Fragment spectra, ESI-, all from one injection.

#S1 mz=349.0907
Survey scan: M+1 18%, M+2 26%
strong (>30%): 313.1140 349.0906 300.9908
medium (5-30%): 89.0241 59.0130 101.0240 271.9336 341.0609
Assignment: Not annotated. It comes off at 1.4 min. Energy setting: 40.

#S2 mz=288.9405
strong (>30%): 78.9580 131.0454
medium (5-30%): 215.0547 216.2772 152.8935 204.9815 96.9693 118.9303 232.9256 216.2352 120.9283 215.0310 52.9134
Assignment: Reads as inorganic or metal-containing ion. The spectrum may be mixed. It comes off at 1.3 min. Energy setting: 40.

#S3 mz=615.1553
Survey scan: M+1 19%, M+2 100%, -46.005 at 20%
strong (>30%): 110.9852 [C2H4ClO3-] 78.9579 [CClO2-] 300.9705
medium (5-30%): 110.9756 301.0143 110.8984 104.0925
Assignment: Ion formula probably C20H36ClO19-. Another ion of the same compound would help confirm this. It comes off at 1.5 min. Energy setting: 40.

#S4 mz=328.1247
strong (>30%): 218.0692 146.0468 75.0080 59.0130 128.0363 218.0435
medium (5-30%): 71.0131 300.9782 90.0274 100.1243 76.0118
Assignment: Unassigned. It comes off at 1.3 min. Energy setting: 40.

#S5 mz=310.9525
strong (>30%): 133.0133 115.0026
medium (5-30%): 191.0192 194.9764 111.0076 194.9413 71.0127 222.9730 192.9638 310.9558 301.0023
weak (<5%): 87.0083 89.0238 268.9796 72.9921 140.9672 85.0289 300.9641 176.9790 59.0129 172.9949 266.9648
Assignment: Unassigned. The spectrum may be mixed. It comes off at 1.7 min. Energy setting: 40.

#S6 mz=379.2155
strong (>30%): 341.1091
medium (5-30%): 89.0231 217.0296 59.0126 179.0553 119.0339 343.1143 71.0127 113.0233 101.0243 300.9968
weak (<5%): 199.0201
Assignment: Unassigned. The spectrum may be mixed. It comes off at 1.4 min. Energy setting: 40.

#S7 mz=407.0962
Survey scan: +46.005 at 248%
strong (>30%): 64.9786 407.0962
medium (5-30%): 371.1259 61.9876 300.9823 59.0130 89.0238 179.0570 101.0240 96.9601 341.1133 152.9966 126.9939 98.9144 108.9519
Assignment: No annotation. It comes off at 1.4 min. Energy setting: 40.

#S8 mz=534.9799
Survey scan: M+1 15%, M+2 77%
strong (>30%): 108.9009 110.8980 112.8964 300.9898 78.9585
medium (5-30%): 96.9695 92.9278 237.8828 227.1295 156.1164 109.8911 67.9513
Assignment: Reads as inorganic or metal-containing ion. It comes off at 1.3 min. Energy setting: 40.

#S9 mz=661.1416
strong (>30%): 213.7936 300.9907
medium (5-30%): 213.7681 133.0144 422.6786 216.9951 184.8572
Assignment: Reads as inorganic or metal-containing ion. The spectrum may be mixed. It comes off at 1.8 min. Energy setting: 40.

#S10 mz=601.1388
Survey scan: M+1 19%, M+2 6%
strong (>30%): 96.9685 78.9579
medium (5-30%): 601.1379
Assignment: Ranked ion formulas (unconfirmed): C19H30N4O16P- 0.09. It comes off at 1.3 min. Energy setting: 40.

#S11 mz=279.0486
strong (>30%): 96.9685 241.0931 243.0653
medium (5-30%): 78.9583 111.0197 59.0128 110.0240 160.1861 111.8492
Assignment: Ion formula probably C6H16O10P-. Another ion of the same compound would help confirm this. The spectrum may be mixed. It comes off at 1.3 min. Energy setting: 40.

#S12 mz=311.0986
strong (>30%): 133.0131 [C4H5O5-] 115.0026 [C4H3O4-]
medium (5-30%): 191.0191 [C6H7O7-] 111.0075 [C5H3O3-] 311.1012 194.9802 194.9438 71.0132 [C3H3O2-] 222.9752 215.8872 192.9647 89.0242 [C3H5O3-] 87.0080 [C3H3O3-] 215.8485 268.9800
weak (<5%): 85.0286 [C4H5O2-] 59.0131 [C2H3O2-] 129.0196 101.0240 172.9950 72.9928 146.0818
Assignment: Ion formula probably C11H19O10-. The spectrum may be mixed. It comes off at 1.8 min. Energy setting: 40.

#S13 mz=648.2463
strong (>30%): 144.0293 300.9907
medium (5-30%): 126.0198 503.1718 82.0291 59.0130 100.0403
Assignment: No confident match or formula. The spectrum may be mixed. It comes off at 1.5 min. Energy setting: 40.

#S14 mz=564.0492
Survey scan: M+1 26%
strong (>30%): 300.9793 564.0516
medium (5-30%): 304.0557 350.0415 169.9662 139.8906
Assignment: Reads as inorganic or metal-containing ion. It comes off at 2.0 min. Energy setting: 40.

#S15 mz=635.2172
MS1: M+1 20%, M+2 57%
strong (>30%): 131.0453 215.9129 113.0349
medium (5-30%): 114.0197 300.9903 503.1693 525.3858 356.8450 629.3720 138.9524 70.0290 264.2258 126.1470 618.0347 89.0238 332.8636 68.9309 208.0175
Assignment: Unknown. It comes off at 1.5 min. Energy setting: 40.

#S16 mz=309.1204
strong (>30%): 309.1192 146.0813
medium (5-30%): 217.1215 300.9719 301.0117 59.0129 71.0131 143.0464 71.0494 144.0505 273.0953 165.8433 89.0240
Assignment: Ranked ion formulas (unconfirmed): C13H17N4O5- 0.69. Top candidate: [M-H]- of C13H18N4O5. Under C13H17N4O5-: fragments: 146.0813 C6H12NO3-, 89.0240 C3H5O3-, 71.0494 C4H7O-, 71.0131 C3H3O2-, 59.0129 C2H3O2-. The spectrum may be mixed. It comes off at 2.1 min. Energy setting: 40.

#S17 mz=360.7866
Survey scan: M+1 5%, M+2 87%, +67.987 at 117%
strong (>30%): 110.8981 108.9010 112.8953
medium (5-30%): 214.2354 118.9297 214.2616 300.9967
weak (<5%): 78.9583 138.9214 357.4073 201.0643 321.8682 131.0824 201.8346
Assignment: Reads as inorganic or metal-containing ion. It comes off at 1.3 min. Energy setting: 40.

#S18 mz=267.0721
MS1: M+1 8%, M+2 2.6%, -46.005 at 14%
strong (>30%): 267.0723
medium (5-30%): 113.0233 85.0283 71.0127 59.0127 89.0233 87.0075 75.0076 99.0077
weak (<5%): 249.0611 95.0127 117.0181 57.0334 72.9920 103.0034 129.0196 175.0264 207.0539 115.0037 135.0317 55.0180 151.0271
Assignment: Mass differences fit C6H12O6 to 87.0075. It comes off at 1.5 min. Energy setting: 40.

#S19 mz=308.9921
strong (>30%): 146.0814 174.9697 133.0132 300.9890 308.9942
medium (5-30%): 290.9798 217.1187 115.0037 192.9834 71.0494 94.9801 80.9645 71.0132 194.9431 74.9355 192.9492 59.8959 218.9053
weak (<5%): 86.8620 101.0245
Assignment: Unassigned. The spectrum may be mixed. It comes off at 1.7 min. Energy setting: 40.

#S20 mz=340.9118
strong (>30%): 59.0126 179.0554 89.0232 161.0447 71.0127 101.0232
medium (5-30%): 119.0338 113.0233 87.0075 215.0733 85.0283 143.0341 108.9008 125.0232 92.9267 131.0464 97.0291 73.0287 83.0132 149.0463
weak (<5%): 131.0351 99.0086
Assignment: Unknown. The spectrum may be mixed. It comes off at 1.3 min. Energy setting: 40.

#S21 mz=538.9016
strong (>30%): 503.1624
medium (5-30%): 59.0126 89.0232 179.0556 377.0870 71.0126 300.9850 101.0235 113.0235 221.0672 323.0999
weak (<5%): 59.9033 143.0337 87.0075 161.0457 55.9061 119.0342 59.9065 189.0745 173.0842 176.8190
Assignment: No annotation. The spectrum may be mixed. It comes off at 1.5 min. Energy setting: 40.

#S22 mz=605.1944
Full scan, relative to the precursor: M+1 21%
strong (>30%): 605.1927 [precursor] 301.0097 300.9658 [C6H5O14-]
medium (5-30%): 71.0132 [C3H3O2-] 113.0236 [C5H5O3-] 85.0288 [C4H5O2-] 173.0455 59.0129 [C2H3O2-] 548.1162 419.2737 97.9828
Assignment: Ion formula probably C22H37O19-. It comes off at 1.7 min. Energy setting: 40.

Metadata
Organism or sample type: Triticum aestivum
Acquired on: Thermo Q Exactive HF-X Orbitrap
Study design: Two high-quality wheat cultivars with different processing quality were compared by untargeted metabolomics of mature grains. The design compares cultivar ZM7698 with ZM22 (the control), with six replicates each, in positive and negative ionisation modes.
Strain: Zhoumai 22
Material: grain
Extract: 80% methanol
Method: negative polarity, C18
This injection: sample source: wheat grains
Data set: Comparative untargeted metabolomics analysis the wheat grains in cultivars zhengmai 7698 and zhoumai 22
